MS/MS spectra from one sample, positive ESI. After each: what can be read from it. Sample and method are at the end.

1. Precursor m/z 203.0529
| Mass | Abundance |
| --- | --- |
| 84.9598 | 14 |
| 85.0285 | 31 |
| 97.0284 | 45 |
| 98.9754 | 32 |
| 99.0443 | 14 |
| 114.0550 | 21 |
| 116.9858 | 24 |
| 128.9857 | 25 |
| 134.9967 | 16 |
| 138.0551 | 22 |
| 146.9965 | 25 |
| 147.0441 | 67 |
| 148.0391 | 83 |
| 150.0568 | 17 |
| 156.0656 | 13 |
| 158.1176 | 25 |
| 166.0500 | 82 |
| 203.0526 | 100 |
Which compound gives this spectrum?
Ion formula probably C6H12NaO6+. This scan alone may not settle the call. Much of the strong signal is not assigned to this ion. Retention 0.5 min.

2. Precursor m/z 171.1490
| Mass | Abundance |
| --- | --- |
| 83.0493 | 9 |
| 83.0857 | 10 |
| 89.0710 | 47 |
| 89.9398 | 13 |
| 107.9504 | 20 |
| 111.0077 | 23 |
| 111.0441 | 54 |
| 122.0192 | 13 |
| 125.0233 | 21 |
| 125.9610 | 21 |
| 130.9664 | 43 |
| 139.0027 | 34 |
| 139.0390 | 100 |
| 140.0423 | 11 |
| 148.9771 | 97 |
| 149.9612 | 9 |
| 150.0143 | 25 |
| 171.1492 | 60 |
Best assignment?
Ion formula probably C9H19N2O+. Much of the strong signal is not assigned to this ion. Retention 0.5 min.

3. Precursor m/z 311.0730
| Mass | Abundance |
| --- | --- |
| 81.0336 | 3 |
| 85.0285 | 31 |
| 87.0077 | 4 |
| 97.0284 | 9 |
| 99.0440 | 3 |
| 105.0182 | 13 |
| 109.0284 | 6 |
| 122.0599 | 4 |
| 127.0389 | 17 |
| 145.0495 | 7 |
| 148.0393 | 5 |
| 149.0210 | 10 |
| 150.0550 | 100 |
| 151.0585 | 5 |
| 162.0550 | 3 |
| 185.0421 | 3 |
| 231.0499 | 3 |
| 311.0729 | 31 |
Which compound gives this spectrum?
Ion formula probably C12H16NaO8+. May be an in-source fragment. Much of the strong signal is not assigned to this ion. Retention 0.5 min.

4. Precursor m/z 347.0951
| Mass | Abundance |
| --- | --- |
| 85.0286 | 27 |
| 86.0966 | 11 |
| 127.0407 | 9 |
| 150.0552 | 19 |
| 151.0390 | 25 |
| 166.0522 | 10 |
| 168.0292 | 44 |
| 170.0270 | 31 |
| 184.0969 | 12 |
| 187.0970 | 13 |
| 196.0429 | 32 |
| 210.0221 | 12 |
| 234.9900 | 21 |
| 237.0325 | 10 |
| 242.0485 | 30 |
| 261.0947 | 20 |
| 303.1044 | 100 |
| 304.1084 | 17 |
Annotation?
Neutral losses: CO2 to 303.1044, C3H2O3 to 261.0947. By mass alone: 86.0966 C5H12N+, 85.0286 C4H5O2+. No confident formula. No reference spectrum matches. Retention 0.5 min.

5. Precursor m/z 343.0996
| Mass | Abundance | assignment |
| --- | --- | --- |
| 81.0337 | 5 | C5H5O+ |
| 85.0285 | 20 | C4H5O2+ |
| 89.0599 | 4 | C4H9O2+ |
| 97.0284 | 6 | C5H5O2+ |
| 103.0753 | 14 | C5H11O2+ |
| 105.0183 | 6 | C3H5O4+ |
| 116.0706 | 7 |  |
| 127.0390 | 12 | C6H7O3+ |
| 145.0497 | 7 | C6H9O4+ |
| 164.0342 | 18 |  |
| 165.1121 | 23 | C7H17O4+ |
| 180.0291 | 46 |  |
| 180.0631 | 26 |  |
| 181.0326 | 13 |  |
| 181.0472 | 100 | C7H10NaO4+ |
| 182.0514 | 7 |  |
| 185.0422 | 6 | C6H10NaO5+ |
| 343.0994 | 45 | C13H20NaO9+ (precursor) |
Best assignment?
Ion formula probably C13H20NaO9+. Retention 0.5 min.

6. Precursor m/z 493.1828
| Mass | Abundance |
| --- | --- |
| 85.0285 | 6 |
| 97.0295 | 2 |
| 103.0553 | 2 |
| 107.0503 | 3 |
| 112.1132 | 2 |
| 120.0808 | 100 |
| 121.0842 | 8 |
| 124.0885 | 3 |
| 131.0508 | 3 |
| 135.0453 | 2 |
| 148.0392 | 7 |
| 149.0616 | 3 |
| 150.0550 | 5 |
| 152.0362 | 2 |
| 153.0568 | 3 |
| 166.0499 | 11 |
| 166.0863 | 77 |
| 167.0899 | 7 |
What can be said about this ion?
By mass alone: 120.0808 C8H10N+, 85.0285 C4H5O2+. No confident formula. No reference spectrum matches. Retention 0.6 min.

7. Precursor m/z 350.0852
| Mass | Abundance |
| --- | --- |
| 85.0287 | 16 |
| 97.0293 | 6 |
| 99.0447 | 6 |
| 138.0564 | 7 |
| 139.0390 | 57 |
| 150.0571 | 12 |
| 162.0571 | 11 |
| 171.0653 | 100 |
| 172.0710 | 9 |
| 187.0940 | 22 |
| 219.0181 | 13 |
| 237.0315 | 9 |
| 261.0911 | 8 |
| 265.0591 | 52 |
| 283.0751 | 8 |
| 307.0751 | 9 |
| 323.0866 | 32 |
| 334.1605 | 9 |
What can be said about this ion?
By mass alone: 139.0390 C7H7O3+, 99.0447 C5H7O2+, 85.0287 C4H5O2+. No confident formula. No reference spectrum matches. Retention 0.6 min.

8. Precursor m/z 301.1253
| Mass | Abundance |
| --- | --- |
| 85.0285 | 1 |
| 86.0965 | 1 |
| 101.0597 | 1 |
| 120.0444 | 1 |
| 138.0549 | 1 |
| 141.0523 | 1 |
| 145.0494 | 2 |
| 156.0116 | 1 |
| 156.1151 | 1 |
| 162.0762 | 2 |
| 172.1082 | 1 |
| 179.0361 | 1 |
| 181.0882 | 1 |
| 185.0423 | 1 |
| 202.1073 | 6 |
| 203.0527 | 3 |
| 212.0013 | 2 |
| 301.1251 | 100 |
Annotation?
By mass alone: 172.1082 C7H14N3O2+, 138.0549 C7H8NO2+, 101.0597 C5H9O2+, 86.0965 C5H12N+, 85.0285 C4H5O2+. No confident formula. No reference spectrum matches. Retention 0.6 min.

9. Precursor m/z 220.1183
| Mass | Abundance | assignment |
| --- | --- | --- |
| 85.0649 | 8 | C5H9O+ |
| 90.0550 | 100 | C3H8NO2+ |
| 91.0584 | 4 |  |
| 95.0491 | 4 | C6H7O+ |
| 98.0236 | 8 | C4H4NO2+ |
| 103.0753 | 7 | C5H11O2+ (piece *C(O)C(C)(C)CO) |
| 116.0342 | 19 | C4H6NO3+ (piece *C(=O)NCCC(=O)O) |
| 124.0757 | 14 | C7H10NO+ (C2H8O4 lost) |
| 130.0651 | 7 | C9H8N+ (H10O5 lost) |
| 142.0863 | 8 | C7H12NO2+ (C2H6O3 lost) |
| 158.0601 | 13 |  |
| 166.0863 | 4 |  |
| 175.0866 | 39 |  |
| 184.0968 | 29 | C9H14NO3+ (2 H2O lost) |
| 185.1003 | 4 |  |
| 202.1073 | 39 | C9H16NO4+ (H2O lost) |
| 203.1106 | 5 |  |
| 220.1179 | 40 | C9H18NO5+ (precursor) |
Identity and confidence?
Likely pantothenic acid, CC(C)(CO)C(O)C(=O)NCCC(=O)O (C9H17NO5, [M+H]+). Retention 0.6 min.
Possible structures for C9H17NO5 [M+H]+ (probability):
  pantothenic acid, CC(C)(CO)C(O)C(=O)NCCC(=O)O, p=87%
  none of these, p=13%

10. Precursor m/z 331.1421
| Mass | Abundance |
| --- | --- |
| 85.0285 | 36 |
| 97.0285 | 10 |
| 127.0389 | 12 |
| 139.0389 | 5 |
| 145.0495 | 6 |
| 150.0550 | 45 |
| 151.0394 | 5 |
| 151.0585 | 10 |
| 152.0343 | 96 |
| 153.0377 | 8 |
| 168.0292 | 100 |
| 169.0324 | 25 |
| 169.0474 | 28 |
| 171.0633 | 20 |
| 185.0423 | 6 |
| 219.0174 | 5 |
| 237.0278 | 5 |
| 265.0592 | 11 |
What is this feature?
By mass alone: 139.0389 C7H7O3+, 127.0389 C6H7O3+, 97.0285 C5H5O2+, 85.0285 C4H5O2+. No confident formula. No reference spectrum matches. Retention 0.6 min.

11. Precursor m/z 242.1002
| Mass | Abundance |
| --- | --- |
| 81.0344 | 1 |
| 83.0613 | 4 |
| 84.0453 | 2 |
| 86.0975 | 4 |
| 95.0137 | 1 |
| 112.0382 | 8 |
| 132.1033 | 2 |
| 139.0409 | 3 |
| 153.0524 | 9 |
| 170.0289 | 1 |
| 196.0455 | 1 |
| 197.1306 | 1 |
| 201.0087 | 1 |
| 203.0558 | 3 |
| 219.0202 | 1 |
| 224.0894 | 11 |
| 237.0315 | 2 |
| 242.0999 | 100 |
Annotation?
Ion formula C9H17NNaO5+; adduct and structure open. This scan alone may not settle the call. Retention 0.6 min.

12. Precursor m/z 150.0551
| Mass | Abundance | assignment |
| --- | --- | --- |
| 94.0652 | 2 | C6H8N+ (C2O2 lost) |
| 95.0492 | 2 | C6H7O+ (C2HNO lost) |
| 98.9754 | 1 |  |
| 99.0033 | 2 |  |
| 100.0243 | 2 |  |
| 105.0033 | 1 |  |
| 107.0490 | 1 | C7H7O+ (HNCO lost) |
| 110.0133 | 1 |  |
| 118.0347 | 1 |  |
| 119.0177 | 2 |  |
| 122.0192 | 7 |  |
| 122.0601 | 22 | C7H8NO+ (CO lost) |
| 123.0635 | 2 |  |
| 128.0190 | 5 |  |
| 132.0037 | 1 |  |
| 132.0444 | 3 | C8H6NO+ (H2O lost) |
| 133.0284 | 8 | C8H5O2+ (NH3 lost) |
| 150.0551 | 100 | C8H8NO2+ (precursor) |
Best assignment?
Ion C8H8NO2+, likely [M+H]+ of C8H7NO2; structure open. Retention 0.6 min.

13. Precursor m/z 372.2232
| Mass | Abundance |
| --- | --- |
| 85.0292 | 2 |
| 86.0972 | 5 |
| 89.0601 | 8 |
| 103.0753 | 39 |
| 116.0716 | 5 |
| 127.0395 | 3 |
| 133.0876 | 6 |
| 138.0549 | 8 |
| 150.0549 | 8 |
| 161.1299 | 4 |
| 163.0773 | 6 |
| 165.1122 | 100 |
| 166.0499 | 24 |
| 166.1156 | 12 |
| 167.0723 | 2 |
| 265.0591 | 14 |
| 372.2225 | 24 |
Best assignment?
By mass alone: 138.0549 C7H8NO2+, 103.0753 C5H11O2+, 89.0601 C4H9O2+. Formula candidates: C15H34NO9+ 0.45. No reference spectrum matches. Retention 0.6 min.

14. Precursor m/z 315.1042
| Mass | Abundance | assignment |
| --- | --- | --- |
| 85.0285 | 4 |  |
| 117.0910 | 2 |  |
| 122.0270 | 6 |  |
| 135.1018 | 3 |  |
| 150.0551 | 5 |  |
| 151.0587 | 3 |  |
| 152.0337 | 2 |  |
| 152.0602 | 2 |  |
| 153.0527 | 100 | C6H10NaO3+ |
| 154.0563 | 7 |  |
| 185.0421 | 14 | C6H10NaO5+ |
| 195.0652 | 18 | C10H11O4+ |
| 203.0529 | 3 |  |
| 273.0941 | 3 |  |
| 283.1263 | 2 |  |
| 315.1043 | 76 | C12H20NaO8+ (precursor) |
Which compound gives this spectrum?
Ion C12H20NaO8+, likely [M+Na]+ of C12H20O8; structure open. This scan alone may not settle the call. Retention 0.6 min.

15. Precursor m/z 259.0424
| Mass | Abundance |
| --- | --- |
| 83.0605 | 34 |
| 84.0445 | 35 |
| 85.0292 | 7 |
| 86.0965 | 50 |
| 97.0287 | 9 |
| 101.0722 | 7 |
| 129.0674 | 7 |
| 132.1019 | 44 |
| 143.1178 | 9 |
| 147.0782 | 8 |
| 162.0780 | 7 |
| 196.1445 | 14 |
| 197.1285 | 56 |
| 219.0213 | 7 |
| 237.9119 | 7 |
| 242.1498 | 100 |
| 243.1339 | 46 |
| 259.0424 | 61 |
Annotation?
By mass alone: 97.0287 C5H5O2+, 84.0445 C4H6NO+. No confident formula. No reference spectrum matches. Retention 0.6 min.

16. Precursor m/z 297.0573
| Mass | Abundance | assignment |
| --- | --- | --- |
| 85.0285 | 18 | C4H5O2+ |
| 86.0966 | 6 |  |
| 88.0758 | 16 |  |
| 97.0285 | 7 | C5H5O2+ |
| 99.0805 | 14 | C6H11O+ |
| 101.0598 | 100 | C5H9O2+ |
| 117.0924 | 5 |  |
| 119.0704 | 47 | C5H11O3+ |
| 127.0391 | 7 | C6H7O3+ |
| 132.1031 | 4 |  |
| 135.0069 | 6 |  |
| 135.0439 | 18 | C8H7O2+ |
| 145.0497 | 9 | C6H9O4+ |
| 185.0420 | 27 | C6H10NaO5+ |
| 232.9318 | 5 |  |
| 234.1154 | 4 |  |
| 276.0793 | 4 |  |
| 280.1223 | 5 |  |
What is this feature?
Ion C11H14NaO8+, likely [M+Na]+ of C11H14O8; structure open. This scan alone may not settle the call. Retention 0.6 min.
Possible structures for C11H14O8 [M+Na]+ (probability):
  O=C(OC1OC(CO)C(O)C(O)C1O)c1ccco1 (in silico), p=8%
  Erigeroside, O=c1ccocc1OC1OC(CO)C(O)C(O)C1O, p=3%
  none of these, p=89%

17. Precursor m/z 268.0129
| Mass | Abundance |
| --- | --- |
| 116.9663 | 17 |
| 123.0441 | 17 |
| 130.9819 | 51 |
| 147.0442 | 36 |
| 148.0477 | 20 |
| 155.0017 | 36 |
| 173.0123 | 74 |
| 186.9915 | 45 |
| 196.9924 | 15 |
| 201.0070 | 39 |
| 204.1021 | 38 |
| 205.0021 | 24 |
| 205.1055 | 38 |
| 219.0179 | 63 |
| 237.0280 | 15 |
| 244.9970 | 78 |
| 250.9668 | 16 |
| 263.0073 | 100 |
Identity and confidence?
By mass alone: 123.0441 C7H7O2+. No confident formula. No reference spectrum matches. Retention 0.6 min.

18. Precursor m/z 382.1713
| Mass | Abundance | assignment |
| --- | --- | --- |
| 85.0294 | 8 | C4H5O2+ |
| 90.0550 | 44 | C3H8NO2+ |
| 98.0246 | 3 |  |
| 103.0765 | 3 |  |
| 116.0357 | 6 |  |
| 124.0771 | 3 |  |
| 127.0404 | 4 |  |
| 136.0637 | 14 |  |
| 142.0880 | 3 |  |
| 184.0970 | 12 | C9H14NO3+ |
| 202.1075 | 26 | C9H16NO4+ |
| 203.1139 | 5 |  |
| 220.1184 | 100 | C9H18NO5+ |
| 221.1221 | 11 |  |
| 245.0011 | 4 |  |
| 252.0726 | 21 | C8H14NO8+ |
| 257.1035 | 5 |  |
| 263.0072 | 5 |  |
Which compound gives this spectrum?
[M+H]+ of C15H27NO10; a weak lead is CC(C)(COC1OC(CO)C(O)C(O)C1O)C(O)C(=O)NCCC(=O)O or something close to it. Retention 0.6 min.
Possible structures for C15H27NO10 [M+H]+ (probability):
  CC(C)(COC1OC(CO)C(O)C(O)C1O)C(O)C(=O)NCCC(=O)O, p=23%
  none of these, p=77%

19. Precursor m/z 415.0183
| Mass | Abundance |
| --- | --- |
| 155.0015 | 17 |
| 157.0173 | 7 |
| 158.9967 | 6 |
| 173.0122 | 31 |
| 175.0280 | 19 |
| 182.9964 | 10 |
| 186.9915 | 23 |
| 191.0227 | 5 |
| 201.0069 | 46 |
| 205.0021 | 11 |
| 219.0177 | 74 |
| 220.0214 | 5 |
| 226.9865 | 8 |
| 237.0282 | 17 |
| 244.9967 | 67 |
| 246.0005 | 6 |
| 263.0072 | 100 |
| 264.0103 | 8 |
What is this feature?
Reads as metal adduct ion. Retention 0.7 min.

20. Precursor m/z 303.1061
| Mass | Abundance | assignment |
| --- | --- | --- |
| 81.0337 | 14 | C5H5O+ |
| 85.0287 | 10 | C4H5O2+ |
| 99.0441 | 13 | C5H7O2+ |
| 100.0758 | 17 |  |
| 101.0598 | 100 | C5H9O2+ |
| 102.0914 | 10 |  |
| 109.0284 | 10 | C6H5O2+ |
| 127.0389 | 17 | C6H7O3+ |
| 139.0025 | 19 |  |
| 157.0134 | 17 | C6H5O5+ |
| 181.0860 | 9 | C10H13O3+ |
| 201.0069 | 8 |  |
| 213.0395 | 13 | C9H9O6+ (C4H10O2 lost) |
| 219.0174 | 11 |  |
| 244.9967 | 13 |  |
| 263.0073 | 20 |  |
| 285.0965 | 11 | C13H17O7+ (H2O lost) |
| 303.1087 | 53 | C13H19O8+ (precursor) |
Which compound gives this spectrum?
Ion formula probably C13H19O8+. This ion alone may not settle the call. Retention 0.7 min.

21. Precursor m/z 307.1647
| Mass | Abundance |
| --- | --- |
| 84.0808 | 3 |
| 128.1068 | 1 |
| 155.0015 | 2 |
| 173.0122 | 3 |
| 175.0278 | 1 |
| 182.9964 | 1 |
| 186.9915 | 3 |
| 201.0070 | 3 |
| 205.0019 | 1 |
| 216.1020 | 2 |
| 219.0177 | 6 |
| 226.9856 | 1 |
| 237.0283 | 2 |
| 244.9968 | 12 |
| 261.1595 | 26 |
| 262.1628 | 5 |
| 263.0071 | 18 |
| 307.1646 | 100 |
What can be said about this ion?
Likely calcium adduct ion: CaC10H27N4O4+. Retention 0.7 min.

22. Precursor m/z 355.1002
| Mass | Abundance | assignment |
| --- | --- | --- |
| 81.0337 | 15 | C5H5O+ |
| 85.0285 | 67 | C4H5O2+ |
| 87.0078 | 23 | C3H3O3+ |
| 97.0285 | 29 | C5H5O2+ |
| 99.0441 | 16 | C5H7O2+ |
| 101.0598 | 12 | C5H9O2+ |
| 105.0183 | 70 | C3H5O4+ |
| 109.0285 | 25 | C6H5O2+ |
| 127.0390 | 100 | C6H7O3+ |
| 145.0496 | 31 | C6H9O4+ |
| 181.0862 | 8 | C10H13O3+ |
| 192.0394 | 11 | C8H9NaO4+• |
| 193.0468 | 8 | C8H10NaO4+ |
| 199.0965 | 8 | C10H15O4+ |
| 231.0500 | 34 | C9H11O7+ |
| 249.0647 | 7 |  |
| 303.1068 | 26 | C13H19O8+ (CHNaO lost) |
| 355.1002 | 49 | C14H20NaO9+ (precursor) |
Annotation?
Ion C14H20NaO9+, likely [M+Na]+ of C14H20O9; structure open. Retention 0.7 min.
Possible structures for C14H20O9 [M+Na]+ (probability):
  Koaburaside, COc1cc(OC2OC(CO)C(O)C(O)C2O)cc(OC)c1O, p=8%
  Leonuriside A, COc1cc(O)cc(OC)c1OC1OC(CO)C(O)C(O)C1O, p=4%
  none of these, p=88%

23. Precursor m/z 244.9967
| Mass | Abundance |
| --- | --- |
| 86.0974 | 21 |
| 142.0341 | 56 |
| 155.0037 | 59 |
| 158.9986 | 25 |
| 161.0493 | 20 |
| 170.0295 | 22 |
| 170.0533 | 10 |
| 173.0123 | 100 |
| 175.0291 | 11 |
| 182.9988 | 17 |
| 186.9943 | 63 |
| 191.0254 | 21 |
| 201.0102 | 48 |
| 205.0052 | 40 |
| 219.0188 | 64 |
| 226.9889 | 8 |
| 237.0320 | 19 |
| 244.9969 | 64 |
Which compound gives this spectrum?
Reads as metal adduct ion. Retention 0.7 min.

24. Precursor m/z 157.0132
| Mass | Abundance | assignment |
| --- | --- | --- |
| 97.0076 | 4 |  |
| 106.9920 | 5 |  |
| 111.0077 | 100 | C5H3O3+ (CH2O2 lost) |
| 112.0110 | 7 |  |
| 112.0756 | 2 |  |
| 125.0025 | 12 |  |
| 128.9507 | 4 |  |
| 129.0182 | 19 | C5H5O4+ (CO lost) |
| 135.9454 | 2 |  |
| 139.0026 | 76 |  |
| 140.0059 | 7 |  |
| 146.9613 | 3 |  |
| 157.0132 | 6 | C6H5O5+ (precursor) |
Annotation?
Ion formula C6H5O5+; adduct and structure open. This scan alone may not settle the call. Retention 0.7 min.
Possible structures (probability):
  Citric acid, O=C(O)CC(O)(CC(=O)O)C(=O)O as [M+H-2H2O]+, p=30%
  2-(2,5-dioxofuran-3-yl)acetic acid, O=C(O)CC1=CC(=O)OC1=O as [M+H]+, p=15%
  2,6-dioxo-3H-pyran-5-carboxylic acid, O=C1CC=C(C(=O)O)C(=O)O1 as [M+H]+, p=8%
  O=C1C=C(C(=O)O)CC(=O)O1 as [M+H]+, p=7%
  2-(3-hydroxy-5-oxofuran-2-ylidene)acetic acid, O=C(O)C=C1OC(=O)C=C1O as [M+H]+, p=3%
  none of these, p=37%

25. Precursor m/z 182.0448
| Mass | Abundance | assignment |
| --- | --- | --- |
| 81.0337 | 3 |  |
| 90.9477 | 3 |  |
| 108.0445 | 2 |  |
| 113.9637 | 36 |  |
| 131.9743 | 16 |  |
| 136.0394 | 81 | C7H6NO2+ (CH2O2 lost) |
| 137.0430 | 7 |  |
| 137.0593 | 4 |  |
| 141.9587 | 7 |  |
| 159.9692 | 9 |  |
| 164.0343 | 100 | C8H6NO3+ (H2O lost) |
| 165.0378 | 11 |  |
| 182.0448 | 6 | C8H8NO4+ (precursor) |
What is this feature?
Likely DIBOA, O=C1C(O)Oc2ccccc2N1O or a close isomer (C8H7NO4, [M+H]+). Retention 0.7 min.
Possible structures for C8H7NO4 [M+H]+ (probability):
  DIBOA, O=C1C(O)Oc2ccccc2N1O, p=47%
  O=C1Nc2ccc(O)cc2OC1O, p=4%
  none of these, p=49%

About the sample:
Organism or sample type: Zea mays
Acquired on: Q-Exactive
Preparation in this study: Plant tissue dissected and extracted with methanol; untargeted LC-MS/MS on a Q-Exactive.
Extract: methanol
Treatment: untreated control
Material: corn plant tissue
Dataset: Corn-Bacillus Interaction V
